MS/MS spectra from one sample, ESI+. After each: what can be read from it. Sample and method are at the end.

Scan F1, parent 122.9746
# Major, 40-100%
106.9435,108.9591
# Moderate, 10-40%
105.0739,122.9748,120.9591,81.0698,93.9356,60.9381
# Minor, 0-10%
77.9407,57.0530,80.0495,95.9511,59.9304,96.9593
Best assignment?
Likely inorganic or metal-containing ion. Estimated probability 0.80. It comes off at 21.0 min.

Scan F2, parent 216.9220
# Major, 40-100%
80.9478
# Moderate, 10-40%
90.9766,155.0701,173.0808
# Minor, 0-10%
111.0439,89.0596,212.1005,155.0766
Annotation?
Reads as salt cluster ion (C2H2O4ClNa4+). Estimated probability 0.97. It comes off at 21.0 min.

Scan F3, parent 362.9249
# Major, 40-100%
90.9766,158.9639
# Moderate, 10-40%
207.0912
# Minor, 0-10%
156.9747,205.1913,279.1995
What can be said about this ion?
Reads as salt cluster ion (C5H5O10Na6+). This scan alone may not settle the call. Estimated probability 0.92. It comes off at 21.1 min.

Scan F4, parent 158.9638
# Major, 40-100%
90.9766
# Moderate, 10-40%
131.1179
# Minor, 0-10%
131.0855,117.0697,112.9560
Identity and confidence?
Likely inorganic or metal-containing ion. This scan alone may not settle the call. Estimated probability 0.75. It comes off at 21.0 min.

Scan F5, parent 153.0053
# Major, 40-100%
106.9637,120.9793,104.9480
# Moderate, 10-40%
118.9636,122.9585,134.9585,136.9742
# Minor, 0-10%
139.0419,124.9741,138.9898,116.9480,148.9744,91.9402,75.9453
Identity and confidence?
Likely inorganic or metal-containing ion. Estimated probability 0.80. It comes off at 20.9 min.

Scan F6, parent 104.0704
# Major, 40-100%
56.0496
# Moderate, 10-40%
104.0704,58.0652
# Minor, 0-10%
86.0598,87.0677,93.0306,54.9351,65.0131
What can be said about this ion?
Ion C4H10NO2+, likely [M+H]+ of C4H9NO2; structure open. Estimated probability 0.86. It comes off at 21.0 min.
Annotated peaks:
m/z 56.0496 C3H6N+
m/z 58.0652 C3H8N+
m/z 86.0598 C4H8NO+
m/z 104.0704 precursor

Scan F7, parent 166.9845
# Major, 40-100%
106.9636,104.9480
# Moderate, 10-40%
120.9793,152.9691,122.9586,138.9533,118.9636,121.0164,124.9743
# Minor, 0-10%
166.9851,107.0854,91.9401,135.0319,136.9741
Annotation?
Likely inorganic or metal-containing ion. Estimated probability 0.80. It comes off at 20.7 min.

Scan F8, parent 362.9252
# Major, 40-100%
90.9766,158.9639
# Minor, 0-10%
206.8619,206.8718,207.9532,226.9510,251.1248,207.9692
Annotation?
Reads as salt cluster ion (C5H5O10Na6+). Estimated probability 0.94. It comes off at 21.5 min.

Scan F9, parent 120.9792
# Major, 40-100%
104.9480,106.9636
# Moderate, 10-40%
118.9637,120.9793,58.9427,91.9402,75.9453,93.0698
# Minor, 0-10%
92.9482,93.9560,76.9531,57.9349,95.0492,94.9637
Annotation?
Likely inorganic or metal-containing ion. Estimated probability 0.80. It comes off at 21.4 min.

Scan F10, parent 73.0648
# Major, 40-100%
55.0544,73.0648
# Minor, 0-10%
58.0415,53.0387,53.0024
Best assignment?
Ion C4H9O+, likely [M+H]+ of C4H8O; structure open. Class: Organooxygen compounds. Estimated probability 0.95. It comes off at 21.5 min.
Ranked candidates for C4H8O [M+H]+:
Butanone, CCC(C)=O (0.47)
2-methylpropanal, CC(C)C=O (0.11)
none of these (0.42)
Annotated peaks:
m/z 55.0544 C4H7+
m/z 73.0648 precursor

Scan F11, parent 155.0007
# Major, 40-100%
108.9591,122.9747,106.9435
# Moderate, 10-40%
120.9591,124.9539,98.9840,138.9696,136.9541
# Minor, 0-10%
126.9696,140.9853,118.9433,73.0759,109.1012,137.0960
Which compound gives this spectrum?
Losses from the precursor: CH4O to 122.9747, C2H6O to 108.9591. No confident formula. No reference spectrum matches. It comes off at 21.2 min.

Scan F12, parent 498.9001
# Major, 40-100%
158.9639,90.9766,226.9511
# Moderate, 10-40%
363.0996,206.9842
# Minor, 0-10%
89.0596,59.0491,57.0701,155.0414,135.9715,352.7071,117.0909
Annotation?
Reads as salt cluster ion (C7H3O10F6Na6+). Estimated probability 0.96. It comes off at 21.3 min.

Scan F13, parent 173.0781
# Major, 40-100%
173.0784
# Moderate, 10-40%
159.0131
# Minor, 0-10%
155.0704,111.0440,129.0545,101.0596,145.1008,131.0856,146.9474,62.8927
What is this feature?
Ion formula probably C6H14NaO4+. This ion alone may not settle the call. It comes off at 21.0 min.

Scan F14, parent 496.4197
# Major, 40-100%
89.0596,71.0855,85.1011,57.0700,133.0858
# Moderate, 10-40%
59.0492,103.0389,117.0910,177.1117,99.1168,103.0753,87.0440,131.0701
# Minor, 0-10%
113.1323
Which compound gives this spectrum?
Ion C26H58NO7+, likely [M+NH4]+ of C26H54O7; structure open. Class: Organooxygen compounds. Estimated probability 0.77. It comes off at 21.0 min.
Ranked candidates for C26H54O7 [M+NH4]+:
3,6,9,12,15,18-Hexaoxadotriacontan-1-ol, CCCCCCCCCCCCCCOCCOCCOCCOCCOCCOCCO (0.06)
CCCCCCCCCCCCCOCCOCCOCCOCCOCCOCCOC (0.04)
none of these (0.90)
Annotated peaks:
m/z 57.0700 C4H9+
m/z 59.0492 C3H7O+
m/z 71.0855 C5H11+
m/z 85.1011 C6H13+
m/z 87.0440 C4H7O2+
m/z 99.1168 C7H15+
m/z 103.0389 C4H7O3+
m/z 103.0753 C5H11O2+
m/z 113.1323 C8H17+
m/z 117.0910 C6H13O2+
m/z 131.0701 C6H11O3+

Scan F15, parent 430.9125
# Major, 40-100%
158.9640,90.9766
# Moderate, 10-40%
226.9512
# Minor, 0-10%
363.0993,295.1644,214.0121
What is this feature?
Likely inorganic or metal-containing ion. Estimated probability 0.80. It comes off at 20.9 min.

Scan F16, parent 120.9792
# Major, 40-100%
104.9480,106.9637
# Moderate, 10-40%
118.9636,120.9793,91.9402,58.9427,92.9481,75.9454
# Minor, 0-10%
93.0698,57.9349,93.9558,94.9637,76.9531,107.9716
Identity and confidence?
Likely inorganic or metal-containing ion. Estimated probability 0.80. It comes off at 20.8 min.

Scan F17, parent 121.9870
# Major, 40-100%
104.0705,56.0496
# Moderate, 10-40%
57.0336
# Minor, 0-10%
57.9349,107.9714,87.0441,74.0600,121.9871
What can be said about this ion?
Likely inorganic or metal-containing ion. This scan alone may not settle the call. Estimated probability 0.69. It comes off at 21.2 min.

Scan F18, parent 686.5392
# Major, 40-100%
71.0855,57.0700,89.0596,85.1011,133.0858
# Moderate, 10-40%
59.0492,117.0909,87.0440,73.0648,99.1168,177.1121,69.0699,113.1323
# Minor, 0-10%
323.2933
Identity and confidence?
Tentatively CCCCCCCCCCCCCCCOCCOCCOCCOCCOCCOCCOCCOCCOCCOCCO or a related isomer (C35H72O11, [M+NH4]+). Class: Organooxygen compounds. Estimated probability 0.52. It comes off at 20.9 min.
Ranked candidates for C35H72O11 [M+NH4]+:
CCCCCCCCCCCCCCCOCCOCCOCCOCCOCCOCCOCCOCCOCCOCCO (0.40)
none of these (0.60)
Annotated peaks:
m/z 57.0700 C4H9+
m/z 59.0492 C3H7O+
m/z 69.0699 C5H9+
m/z 71.0855 C5H11+
m/z 73.0648 C4H9O+
m/z 85.1011 C6H13+
m/z 87.0440 C4H7O2+
m/z 89.0596 C4H9O2+
m/z 99.1168 C7H15+
m/z 113.1323 C8H17+
m/z 117.0909 C6H13O2+
m/z 133.0858 C6H13O3+
m/z 177.1121 C8H17O4+
m/z 323.2933 C21H39O2+

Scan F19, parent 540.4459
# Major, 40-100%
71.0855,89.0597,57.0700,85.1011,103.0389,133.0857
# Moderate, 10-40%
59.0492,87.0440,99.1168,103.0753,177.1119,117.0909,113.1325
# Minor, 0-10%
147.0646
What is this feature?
Tentatively CCCCCCCCCCCCCCOCCOCCOCCOCCOCCOCCOCCO or a related isomer (C28H58O8, [M+NH4]+). Class: Organooxygen compounds. Estimated probability 0.52. It comes off at 20.7 min.
Ranked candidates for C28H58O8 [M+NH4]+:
CCCCCCCCCCCCCCOCCOCCOCCOCCOCCOCCOCCO (0.48)
none of these (0.52)
Annotated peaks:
m/z 57.0700 C4H9+
m/z 59.0492 C3H7O+
m/z 71.0855 C5H11+
m/z 85.1011 C6H13+
m/z 87.0440 C4H7O2+
m/z 99.1168 C7H15+
m/z 103.0389 C4H7O3+
m/z 103.0753 C5H11O2+
m/z 113.1325 C8H17+
m/z 117.0909 C6H13O2+
m/z 147.0646 C6H11O4+

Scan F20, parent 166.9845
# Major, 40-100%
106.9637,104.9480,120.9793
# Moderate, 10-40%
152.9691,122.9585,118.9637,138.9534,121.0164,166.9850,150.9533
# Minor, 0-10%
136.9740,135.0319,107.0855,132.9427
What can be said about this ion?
Likely inorganic or metal-containing ion. Estimated probability 0.80. It comes off at 21.1 min.

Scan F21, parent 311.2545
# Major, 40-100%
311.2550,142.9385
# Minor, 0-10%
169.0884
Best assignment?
Ion formula probably C17H36NaO3+. This ion alone may not settle the call. It comes off at 20.8 min.

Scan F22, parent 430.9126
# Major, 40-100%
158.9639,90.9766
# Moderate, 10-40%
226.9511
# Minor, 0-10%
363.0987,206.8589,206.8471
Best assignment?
Likely inorganic or metal-containing ion. Estimated probability 0.80. It comes off at 21.4 min.

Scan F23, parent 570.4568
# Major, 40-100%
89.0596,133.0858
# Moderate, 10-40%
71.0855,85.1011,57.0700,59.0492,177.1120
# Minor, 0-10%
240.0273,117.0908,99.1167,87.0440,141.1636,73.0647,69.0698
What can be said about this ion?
Tentatively CCCCCCCCCCCCCOCCOCCOCCOCCOCCOCCOCCOCCO or a related isomer (C29H60O9, [M+NH4]+). Class: Organooxygen compounds. Estimated probability 0.53. It comes off at 20.8 min.
Ranked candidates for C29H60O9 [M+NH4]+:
CCCCCCCCCCCCCOCCOCCOCCOCCOCCOCCOCCOCCO (0.53)
CC(C)CCCCCCCCCCOCCOCCOCCOCCOCCOCCOCCOCCO (0.05)
CCCCCCCCCCCC(C)OCCOCCOCCOCCOCCOCCOCCOCCO (0.04)
none of these (0.38)
Annotated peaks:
m/z 57.0700 C4H9+
m/z 59.0492 C3H7O+
m/z 71.0855 C5H11+
m/z 85.1011 C6H13+
m/z 87.0440 C4H7O2+
m/z 89.0596 C4H9O2+
m/z 99.1167 C7H15+
m/z 117.0908 C6H13O2+
m/z 133.0858 C6H13O3+
m/z 141.1636 C10H21+
m/z 177.1120 C8H17O4+

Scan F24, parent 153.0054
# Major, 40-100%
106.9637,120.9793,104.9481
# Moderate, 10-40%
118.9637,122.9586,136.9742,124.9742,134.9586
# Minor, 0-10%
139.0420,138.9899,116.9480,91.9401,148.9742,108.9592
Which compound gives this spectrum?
Likely inorganic or metal-containing ion. Estimated probability 0.80. It comes off at 21.4 min.

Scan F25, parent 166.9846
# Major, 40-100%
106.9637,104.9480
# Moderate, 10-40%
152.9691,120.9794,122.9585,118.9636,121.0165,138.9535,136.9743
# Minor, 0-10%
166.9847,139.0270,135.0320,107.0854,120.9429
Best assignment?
Likely inorganic or metal-containing ion. Estimated probability 0.80. It comes off at 21.4 min.

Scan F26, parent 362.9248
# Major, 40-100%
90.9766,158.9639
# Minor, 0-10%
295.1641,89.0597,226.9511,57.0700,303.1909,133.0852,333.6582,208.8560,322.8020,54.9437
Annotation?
Reads as salt cluster ion (C5H5O10Na6+). Estimated probability 0.94. It comes off at 20.8 min.

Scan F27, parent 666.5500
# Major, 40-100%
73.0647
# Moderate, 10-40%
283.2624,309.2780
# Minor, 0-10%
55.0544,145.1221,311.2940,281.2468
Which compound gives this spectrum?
Tentatively CCCCCCCCCCCCCCCC(=O)OCCOCCOCCOCCOCCOCCOCCOCCCCCC or a related isomer (C36H72O9, [M+NH4]+). Class: Fatty Acyls. Estimated probability 0.57. It comes off at 21.2 min.
Ranked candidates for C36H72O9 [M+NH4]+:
CCCCCCCCCCCCCCCC(=O)OCCOCCOCCOCCOCCOCCOCCOCCCCCC (0.57)
none of these (0.43)
Annotated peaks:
m/z 55.0544 C4H7+
m/z 73.0647 C4H9O+
m/z 145.1221 C8H17O2+
m/z 283.2624 C18H35O2+
m/z 309.2780 C20H37O2+

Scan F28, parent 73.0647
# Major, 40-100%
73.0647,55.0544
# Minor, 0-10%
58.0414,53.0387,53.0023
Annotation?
Ion C4H9O+, likely [M+H]+ of C4H8O; structure open. Class: Organooxygen compounds. Estimated probability 0.95. It comes off at 21.3 min.
Ranked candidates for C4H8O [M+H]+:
Butanone, CCC(C)=O (0.47)
2-methylpropanal, CC(C)C=O (0.11)
none of these (0.42)
Annotated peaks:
m/z 55.0544 C4H7+
m/z 73.0647 precursor

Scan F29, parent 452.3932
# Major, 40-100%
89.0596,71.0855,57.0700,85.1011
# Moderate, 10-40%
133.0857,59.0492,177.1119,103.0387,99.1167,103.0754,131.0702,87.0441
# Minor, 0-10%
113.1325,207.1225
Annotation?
Tentatively CCCCCCCCCCCCCCOCCOCCOCCOCCOCCO or a related isomer (C24H50O6, [M+NH4]+). Class: Organooxygen compounds. This scan alone may not settle the call. Estimated probability 0.51. It comes off at 20.9 min.
Ranked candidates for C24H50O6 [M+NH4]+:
CCCCCCCCCCCCCCOCCOCCOCCOCCOCCO (0.51)
none of these (0.49)
Annotated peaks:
m/z 57.0700 C4H9+
m/z 59.0492 C3H7O+
m/z 71.0855 C5H11+
m/z 85.1011 C6H13+
m/z 87.0441 C4H7O2+
m/z 99.1167 C7H15+
m/z 103.0387 C4H7O3+
m/z 103.0754 C5H11O2+
m/z 113.1325 C8H17+
m/z 131.0702 C6H11O3+
m/z 207.1225 C9H19O5+

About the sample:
Instrument: Q Exactive HF
Method: LC-HRMS Q Exactive HF, positive mode
Setting: river, Luxembourg monitoring
Material: river surface water
Extract: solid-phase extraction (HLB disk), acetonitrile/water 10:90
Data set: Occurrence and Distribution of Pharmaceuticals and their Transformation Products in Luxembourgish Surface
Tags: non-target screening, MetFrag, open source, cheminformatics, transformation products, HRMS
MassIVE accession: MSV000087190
